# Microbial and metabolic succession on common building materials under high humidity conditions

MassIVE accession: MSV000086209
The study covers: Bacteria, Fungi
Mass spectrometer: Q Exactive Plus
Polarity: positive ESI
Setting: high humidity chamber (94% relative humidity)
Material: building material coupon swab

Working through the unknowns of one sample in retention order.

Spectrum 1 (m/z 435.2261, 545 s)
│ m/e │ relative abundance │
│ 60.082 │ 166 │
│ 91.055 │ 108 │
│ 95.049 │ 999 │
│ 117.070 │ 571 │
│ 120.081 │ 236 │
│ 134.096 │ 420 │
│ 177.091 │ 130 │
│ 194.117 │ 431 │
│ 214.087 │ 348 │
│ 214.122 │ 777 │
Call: Ion formula probably C26H31N2O4+. (p = 0.65).
Annotated peaks: 60.082: C3H10N+; 91.055: C7H7+; 95.049: C6H7O+; 117.070: C9H9+; 120.081: C8H10N+; 134.096: C9H12N+; 177.091: C11H13O2+; 194.117: C11H16NO2+; 214.087: C13H12NO2+; 214.122: C14H16NO+

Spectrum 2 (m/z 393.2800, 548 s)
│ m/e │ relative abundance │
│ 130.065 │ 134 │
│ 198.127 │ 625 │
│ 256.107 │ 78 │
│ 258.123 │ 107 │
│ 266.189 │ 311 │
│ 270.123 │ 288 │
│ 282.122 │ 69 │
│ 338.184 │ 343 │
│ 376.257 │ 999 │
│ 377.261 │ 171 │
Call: Low-mass fragments fit 130.065 C9H8N+. No formula scored well. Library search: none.

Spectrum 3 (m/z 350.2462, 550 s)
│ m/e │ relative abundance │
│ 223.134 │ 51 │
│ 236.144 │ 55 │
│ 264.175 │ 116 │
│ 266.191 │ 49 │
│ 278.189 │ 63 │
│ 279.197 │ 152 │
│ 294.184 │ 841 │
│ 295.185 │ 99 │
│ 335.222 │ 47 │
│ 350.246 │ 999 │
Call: Ion formula probably C24H32NO+. A better scan would help confirm this. (p = 0.84).
Annotated peaks: 236.144: C17H18N+; 264.175: C19H22N+; 266.191: C19H24N+; 279.197: C20H25N+•; 294.184: C20H24NO+; 350.246: C24H32NO+ precursor

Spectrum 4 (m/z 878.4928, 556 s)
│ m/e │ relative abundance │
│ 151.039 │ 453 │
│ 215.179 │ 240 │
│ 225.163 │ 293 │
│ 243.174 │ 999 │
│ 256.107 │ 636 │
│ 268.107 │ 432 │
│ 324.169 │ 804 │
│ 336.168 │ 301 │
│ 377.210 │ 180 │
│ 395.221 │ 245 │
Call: No formula scored well. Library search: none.

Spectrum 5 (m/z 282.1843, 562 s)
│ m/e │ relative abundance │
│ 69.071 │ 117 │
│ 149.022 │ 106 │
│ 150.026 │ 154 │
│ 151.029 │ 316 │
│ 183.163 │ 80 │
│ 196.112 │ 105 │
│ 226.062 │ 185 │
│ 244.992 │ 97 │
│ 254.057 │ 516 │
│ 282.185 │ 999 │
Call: Ion formula probably C19H24NO+. Possibly formed in the source.

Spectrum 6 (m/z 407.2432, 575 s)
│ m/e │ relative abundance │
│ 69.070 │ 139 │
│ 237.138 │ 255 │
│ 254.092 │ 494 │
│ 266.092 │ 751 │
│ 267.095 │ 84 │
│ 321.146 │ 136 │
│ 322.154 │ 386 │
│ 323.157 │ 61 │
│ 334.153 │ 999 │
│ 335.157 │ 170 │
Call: C24H31N4O2+; most likely C24H27N3O2 as [M+NH4]+. No structure assigned. Class: Indoles and derivatives. (p = 0.95).
Annotated peaks: 69.070: C5H9+; 237.138: C16H17N2+; 254.092: C14H12N3O2+; 266.092: C15H12N3O2+; 321.146: C19H19N3O2+•; 322.154: C19H20N3O2+

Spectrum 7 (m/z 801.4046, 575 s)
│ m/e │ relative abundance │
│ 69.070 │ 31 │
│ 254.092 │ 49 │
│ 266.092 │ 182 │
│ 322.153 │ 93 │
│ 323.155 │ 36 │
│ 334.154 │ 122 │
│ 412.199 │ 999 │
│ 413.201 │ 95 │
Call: Ion formula probably C48H54N6NaO4+. This ion alone may not settle the call. (p = 0.85).
Annotated peaks: 254.092: C14H12N3O2+; 266.092: C15H12N3O2+; 322.153: C17H21N3NaO2+; 334.154: C20H20N3O2+

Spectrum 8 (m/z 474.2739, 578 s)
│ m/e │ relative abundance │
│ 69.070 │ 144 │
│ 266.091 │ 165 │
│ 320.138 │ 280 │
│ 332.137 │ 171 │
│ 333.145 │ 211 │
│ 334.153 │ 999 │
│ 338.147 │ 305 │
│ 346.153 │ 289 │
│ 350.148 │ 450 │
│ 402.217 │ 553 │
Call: Low-mass fragments fit 69.070 C5H9+. Formula candidates: C20H46NO7P2+ 0.37. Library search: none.

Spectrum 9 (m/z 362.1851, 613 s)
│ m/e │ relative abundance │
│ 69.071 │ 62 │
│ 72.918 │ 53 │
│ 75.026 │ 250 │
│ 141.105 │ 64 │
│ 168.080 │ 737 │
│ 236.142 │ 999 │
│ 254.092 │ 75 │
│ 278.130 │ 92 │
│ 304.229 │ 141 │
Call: Formula candidates: C22H24N3O2+ 0.77. The first would be C22H23N3O2 as [M+H]+. Under C22H24N3O2+: assigned ions: 254.092 C14H12N3O2+, 236.142 C17H18N+, 168.080 C12H10N+, 69.071 C5H9+. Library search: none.

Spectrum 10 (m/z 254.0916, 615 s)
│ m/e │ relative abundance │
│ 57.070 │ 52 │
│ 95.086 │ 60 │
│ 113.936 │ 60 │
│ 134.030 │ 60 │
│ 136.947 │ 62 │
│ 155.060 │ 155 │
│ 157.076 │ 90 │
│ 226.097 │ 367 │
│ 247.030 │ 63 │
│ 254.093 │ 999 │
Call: C14H12N3O2+; most likely C14H11N3O2 as [M+H]+. No structure assigned. (p = 0.74).
Structure candidates for C14H11N3O2 [M+H]+, most likely first: 6-methoxy-1-pyridin-2-ylbenzimidazole-2-carbaldehyde, COc1ccc2nc(C=O)n(-c3ccccn3)c2c1 (20%); Nc1c(-c2ccc(O)cc2)ccn2ncc(C=O)c12 (6%); something else (74%)
Annotated peaks: 155.060: C10H7N2+; 157.076: C10H9N2+; 226.097: C13H12N3O+; 254.093: C14H12N3O2+ precursor

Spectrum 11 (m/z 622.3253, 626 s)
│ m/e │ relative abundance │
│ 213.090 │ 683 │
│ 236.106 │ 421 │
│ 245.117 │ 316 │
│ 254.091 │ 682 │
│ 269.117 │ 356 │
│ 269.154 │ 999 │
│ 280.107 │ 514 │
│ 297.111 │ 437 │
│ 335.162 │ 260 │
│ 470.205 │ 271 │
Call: Formula candidates: C38H44N3O5+ 0.10. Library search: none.

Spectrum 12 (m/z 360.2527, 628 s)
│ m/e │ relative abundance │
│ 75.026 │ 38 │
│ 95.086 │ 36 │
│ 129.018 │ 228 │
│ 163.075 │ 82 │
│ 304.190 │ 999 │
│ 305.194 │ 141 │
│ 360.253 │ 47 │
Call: C22H34NO3+; most likely C22H33NO3 as [M+H]+. No structure assigned. (p = 0.74).
Annotated peaks: 163.075: C10H11O2+; 304.190: C18H26NO3+; 360.253: C22H34NO3+ precursor

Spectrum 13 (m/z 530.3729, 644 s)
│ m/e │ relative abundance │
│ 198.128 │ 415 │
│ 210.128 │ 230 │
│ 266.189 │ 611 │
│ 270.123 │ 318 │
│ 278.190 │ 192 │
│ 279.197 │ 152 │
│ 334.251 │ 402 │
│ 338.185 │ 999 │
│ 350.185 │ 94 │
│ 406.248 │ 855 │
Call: C34H48N3O2+; most likely C34H47N3O2 as [M+H]+. No structure assigned. Class: Prenol lipids. (p = 0.98).
Annotated peaks: 198.128: C14H16N+; 210.128: C15H16N+; 266.189: C19H24N+; 270.123: C15H16N3O2+; 278.190: C20H24N+; 279.197: C20H25N+•; 350.185: C21H24N3O2+; 406.248: C25H32N3O2+

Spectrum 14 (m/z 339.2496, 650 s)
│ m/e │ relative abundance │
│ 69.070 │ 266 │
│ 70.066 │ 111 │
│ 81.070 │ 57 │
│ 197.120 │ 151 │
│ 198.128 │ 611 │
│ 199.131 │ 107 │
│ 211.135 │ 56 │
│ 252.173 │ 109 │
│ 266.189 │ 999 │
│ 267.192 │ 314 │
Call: Low-mass fragments fit 81.070 C6H9+, 70.066 C4H8N+, 69.070 C5H9+. No formula scored well. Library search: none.

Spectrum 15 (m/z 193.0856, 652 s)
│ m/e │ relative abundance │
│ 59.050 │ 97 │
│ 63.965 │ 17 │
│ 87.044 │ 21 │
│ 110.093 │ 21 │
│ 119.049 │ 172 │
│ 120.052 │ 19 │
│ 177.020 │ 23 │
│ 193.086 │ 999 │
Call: C11H13O3+; most likely C11H12O3 as [M+H]+. No structure assigned. (p = 0.82).
Annotated peaks: 59.050: C3H7O+; 87.044: C4H7O2+; 119.049: C8H7O+; 193.086: C11H13O3+ precursor
